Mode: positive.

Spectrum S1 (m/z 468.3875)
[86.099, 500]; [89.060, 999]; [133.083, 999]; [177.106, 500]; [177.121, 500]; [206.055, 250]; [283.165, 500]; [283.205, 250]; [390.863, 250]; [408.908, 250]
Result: The ion is C24H54NO7+. This scan alone may not settle the call. Much of the strong signal is not assigned to this ion. Observed at 9.8 min.

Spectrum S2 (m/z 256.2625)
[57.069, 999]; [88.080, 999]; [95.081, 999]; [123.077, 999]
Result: The ion is C16H34NO+. Much of the strong signal is not assigned to this ion. Observed at 9.7 min.

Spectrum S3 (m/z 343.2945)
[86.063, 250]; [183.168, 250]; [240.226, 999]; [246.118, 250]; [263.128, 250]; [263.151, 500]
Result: Tentative composition C19H39N2O3+. Much of the strong signal is not assigned to this ion. The spectrum may be mixed. Observed at 9.8 min.

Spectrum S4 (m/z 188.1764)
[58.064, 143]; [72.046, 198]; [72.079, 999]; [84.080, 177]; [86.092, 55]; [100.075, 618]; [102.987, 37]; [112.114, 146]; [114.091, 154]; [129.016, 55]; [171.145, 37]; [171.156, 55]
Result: Tentatively N8-Acetylspermidine, CC(=O)NCCCCNCCCN or a related isomer (C9H21N3O, [M+H]+). (p = 0.70). Observed at 8.4 min.
Chance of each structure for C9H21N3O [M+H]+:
- N1-Acetylspermidine, CC(=O)NCCCNCCCCN, p=0.30
- N8-Acetylspermidine, CC(=O)NCCCCNCCCN, p=0.06
- none of these, p=0.64
Peak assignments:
- 58.064 C3H8N+
- 72.079 C4H10N+
- 84.080 C5H10N+
- 100.075 C5H10NO+ (loss of C4H12N2)
- 114.091 C6H12NO+ (loss of C3H10N2)

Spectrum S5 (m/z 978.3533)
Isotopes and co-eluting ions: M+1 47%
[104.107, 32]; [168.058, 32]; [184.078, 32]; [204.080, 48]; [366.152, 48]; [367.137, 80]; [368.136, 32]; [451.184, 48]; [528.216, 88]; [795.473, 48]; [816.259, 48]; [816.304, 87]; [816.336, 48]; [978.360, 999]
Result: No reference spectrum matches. Formula: undetermined. Losses from the precursor: C6H10O5 to 816.304. By mass alone: 104.107 C5H14NO+. Observed at 8.3 min.

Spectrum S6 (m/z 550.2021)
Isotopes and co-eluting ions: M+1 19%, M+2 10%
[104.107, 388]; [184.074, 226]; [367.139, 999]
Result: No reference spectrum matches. Candidate ion formulas, none certain: C25H32N3O11+ 0.10. By mass alone: 104.107 C5H14NO+. Observed at 8.3 min.

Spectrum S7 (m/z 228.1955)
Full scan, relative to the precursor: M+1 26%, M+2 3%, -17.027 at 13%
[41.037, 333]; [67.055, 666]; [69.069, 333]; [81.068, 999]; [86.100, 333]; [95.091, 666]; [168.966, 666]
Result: Tentative composition C13H26NO2+. Much of the strong signal is not assigned to this ion. Observed at 9.7 min.

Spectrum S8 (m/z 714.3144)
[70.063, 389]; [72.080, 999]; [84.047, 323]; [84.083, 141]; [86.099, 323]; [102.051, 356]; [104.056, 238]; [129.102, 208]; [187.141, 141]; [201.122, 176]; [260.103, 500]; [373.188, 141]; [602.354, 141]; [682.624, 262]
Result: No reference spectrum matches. Formula: undetermined. By mass alone: 72.080 C4H10N+. The spectrum may be mixed. Observed at 8.7 min.

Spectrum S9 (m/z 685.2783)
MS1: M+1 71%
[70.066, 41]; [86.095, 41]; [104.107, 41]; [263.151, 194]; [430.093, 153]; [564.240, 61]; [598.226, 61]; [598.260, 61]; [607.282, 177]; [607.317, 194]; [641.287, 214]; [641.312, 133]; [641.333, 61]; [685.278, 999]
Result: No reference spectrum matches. Formula: undetermined. Losses from the precursor: CO2 to 641.287. By mass alone: 104.107 C5H14NO+, 70.066 C4H8N+. Observed at 8.8 min.

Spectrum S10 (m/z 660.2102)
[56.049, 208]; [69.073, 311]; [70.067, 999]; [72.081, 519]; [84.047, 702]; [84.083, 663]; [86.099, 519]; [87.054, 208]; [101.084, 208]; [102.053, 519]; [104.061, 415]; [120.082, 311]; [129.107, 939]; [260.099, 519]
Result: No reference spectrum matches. Formula: undetermined. By mass alone: 120.082 C8H10N+, 87.054 C3H7N2O+, 72.081 C4H10N+, 56.049 C3H6N+. Observed at 8.7 min.

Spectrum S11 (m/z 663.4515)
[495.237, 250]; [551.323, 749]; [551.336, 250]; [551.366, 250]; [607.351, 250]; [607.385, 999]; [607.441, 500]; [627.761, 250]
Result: Tentatively Tris(2,4-di-tert-butylphenyl)phosphate, CC(C)(C)c1ccc(OP(=O)(Oc2ccc(C(C)(C)C)cc2C(C)(C)C)Oc2ccc(C(C)(C)C)cc2C(C)(C)C)c(C(C)(C)C)c1 or a related isomer (C42H63O4P, [M+H]+). This scan alone may not settle the call. (p = 0.55) The spectrum may be mixed. Observed at 9.7 min.
Chance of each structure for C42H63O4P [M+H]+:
- Tris(2,4-di-tert-butylphenyl)phosphate, CC(C)(C)c1ccc(OP(=O)(Oc2ccc(C(C)(C)C)cc2C(C)(C)C)Oc2ccc(C(C)(C)C)cc2C(C)(C)C)c(C(C)(C)C)c1, p=0.41
- none of these, p=0.59
Peak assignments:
- 551.323 C34H48O4P+
- 551.366 C35H52O3P+
- 607.385 C38H56O4P+ (loss of C4H8)

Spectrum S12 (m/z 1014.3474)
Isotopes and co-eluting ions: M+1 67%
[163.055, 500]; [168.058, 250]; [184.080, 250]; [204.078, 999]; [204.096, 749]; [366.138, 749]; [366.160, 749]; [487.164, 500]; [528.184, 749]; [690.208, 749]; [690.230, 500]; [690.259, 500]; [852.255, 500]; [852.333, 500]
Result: Tentative composition C38H64NO30+. (p = 0.74). Observed at 8.5 min.
Peak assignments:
- 163.055 C13H7+
- 184.080 C5H14NO6+
- 366.138 C14H24NO10+
- 690.208 C25H40NO21+
- 690.230 C22H44NO23+
- 690.259 C23H48NO22+
- 852.255 C31H50NO26+
- 852.333 C33H58NO24+

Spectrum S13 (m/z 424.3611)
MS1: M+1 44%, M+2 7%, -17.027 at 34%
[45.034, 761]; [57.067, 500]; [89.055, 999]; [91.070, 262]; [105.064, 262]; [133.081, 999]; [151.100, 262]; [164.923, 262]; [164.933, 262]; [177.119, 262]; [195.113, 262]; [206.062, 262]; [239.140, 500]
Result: The ion is C22H50NO6+. This scan alone may not settle the call. Much of the strong signal is not assigned to this ion. Observed at 9.7 min.

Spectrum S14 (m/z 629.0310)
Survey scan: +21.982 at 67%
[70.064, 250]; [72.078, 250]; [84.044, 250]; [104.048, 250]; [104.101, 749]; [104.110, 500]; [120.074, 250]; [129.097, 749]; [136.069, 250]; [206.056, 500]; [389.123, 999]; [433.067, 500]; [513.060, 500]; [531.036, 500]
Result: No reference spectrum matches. Formula: undetermined. By mass alone: 84.044 C4H6NO+, 70.064 C4H8N+. Observed at 9.2 min.

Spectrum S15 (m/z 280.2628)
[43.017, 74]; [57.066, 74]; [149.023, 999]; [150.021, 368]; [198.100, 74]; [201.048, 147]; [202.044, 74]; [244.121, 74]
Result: Tentative composition C18H34NO+. This spectrum alone may not be enough to confirm it. Much of the strong signal is not assigned to this ion. The spectrum may be mixed. Observed at 9.7 min.

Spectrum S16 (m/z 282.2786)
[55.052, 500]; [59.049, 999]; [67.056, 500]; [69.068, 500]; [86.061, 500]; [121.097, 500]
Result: Tentative composition C18H36NO+. This spectrum alone may not be enough to confirm it. (p = 0.84) The spectrum may be mixed. Observed at 9.8 min.
Peak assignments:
- 59.049 C3H7O+
- 69.068 C5H9+
- 86.061 C4H8NO+

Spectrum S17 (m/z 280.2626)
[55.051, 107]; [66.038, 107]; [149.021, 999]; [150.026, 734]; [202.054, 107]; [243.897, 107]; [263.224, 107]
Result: Tentative composition C18H34NO+. This spectrum alone may not be enough to confirm it. Much of the strong signal is not assigned to this ion. The spectrum may be mixed. Observed at 9.8 min.

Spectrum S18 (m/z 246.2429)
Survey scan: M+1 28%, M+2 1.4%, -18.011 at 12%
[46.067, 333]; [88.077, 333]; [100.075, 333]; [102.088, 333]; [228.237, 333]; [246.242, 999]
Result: Tentative composition C14H32NO2+. Observed at 9.7 min.

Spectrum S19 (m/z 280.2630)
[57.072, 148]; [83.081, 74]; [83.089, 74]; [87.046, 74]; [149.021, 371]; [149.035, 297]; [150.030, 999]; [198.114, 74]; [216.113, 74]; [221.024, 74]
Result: Tentative composition C18H34NO+. This spectrum alone may not be enough to confirm it. Much of the strong signal is not assigned to this ion. The spectrum may be mixed. Observed at 9.7 min.

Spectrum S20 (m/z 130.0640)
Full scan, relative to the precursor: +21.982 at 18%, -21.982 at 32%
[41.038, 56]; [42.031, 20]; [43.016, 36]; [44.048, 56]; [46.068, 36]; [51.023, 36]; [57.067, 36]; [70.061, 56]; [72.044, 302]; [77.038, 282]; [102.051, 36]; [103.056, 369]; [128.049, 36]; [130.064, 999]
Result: The ion is C9H8N+. Observed at 10.3 min.

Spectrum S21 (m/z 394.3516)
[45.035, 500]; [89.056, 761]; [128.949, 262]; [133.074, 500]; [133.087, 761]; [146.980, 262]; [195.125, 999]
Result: The ion is C21H48NO5+. This scan alone may not settle the call. The spectrum may be mixed. Observed at 9.7 min.

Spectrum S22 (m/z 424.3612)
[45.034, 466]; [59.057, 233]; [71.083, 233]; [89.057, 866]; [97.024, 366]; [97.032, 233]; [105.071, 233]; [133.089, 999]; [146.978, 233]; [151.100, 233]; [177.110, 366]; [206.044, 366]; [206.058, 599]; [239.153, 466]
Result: Tentative composition C22H50NO6+. Much of the strong signal is not assigned to this ion. The spectrum may be mixed. Observed at 9.6 min.

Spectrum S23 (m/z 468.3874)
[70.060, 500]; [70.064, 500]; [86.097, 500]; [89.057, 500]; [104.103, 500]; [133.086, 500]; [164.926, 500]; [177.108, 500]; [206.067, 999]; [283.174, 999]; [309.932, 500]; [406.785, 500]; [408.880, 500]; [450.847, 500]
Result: Tentative composition C24H54NO7+. Much of the strong signal is not assigned to this ion. The spectrum may be mixed. Observed at 9.6 min.

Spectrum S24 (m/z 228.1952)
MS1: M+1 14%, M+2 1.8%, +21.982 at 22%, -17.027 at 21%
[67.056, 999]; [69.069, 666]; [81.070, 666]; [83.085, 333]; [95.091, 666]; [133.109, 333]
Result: The ion is C13H26NO2+. (p = 0.92). Observed at 9.8 min.
Peak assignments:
- 69.069 C5H9+
- 81.070 C6H9+
- 83.085 C6H11+

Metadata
Organism or sample type: Homo sapiens
Acquired on: ABI Sciex 6600 TripleTOF
Run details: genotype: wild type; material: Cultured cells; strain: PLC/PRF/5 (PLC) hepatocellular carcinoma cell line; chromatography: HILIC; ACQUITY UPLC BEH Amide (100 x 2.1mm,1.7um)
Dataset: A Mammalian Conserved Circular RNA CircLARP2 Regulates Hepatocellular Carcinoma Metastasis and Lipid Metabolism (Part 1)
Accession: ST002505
